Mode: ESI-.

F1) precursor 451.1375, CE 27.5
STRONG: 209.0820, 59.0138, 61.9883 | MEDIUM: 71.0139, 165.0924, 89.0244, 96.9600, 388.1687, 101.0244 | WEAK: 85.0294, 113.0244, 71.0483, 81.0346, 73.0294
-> Small ions: 165.0924 C10H13O2-, 101.0244 C4H5O3-, 89.0244 C3H5O3-, 71.0139 C3H3O2-, 59.0138 C2H3O2-. Commonly read as 89.0244 (lactate), though other structures fit. Formula: undetermined. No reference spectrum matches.

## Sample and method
Organism listed for the study: Rostellularia procumbens
MS platform: Q Exactive
Data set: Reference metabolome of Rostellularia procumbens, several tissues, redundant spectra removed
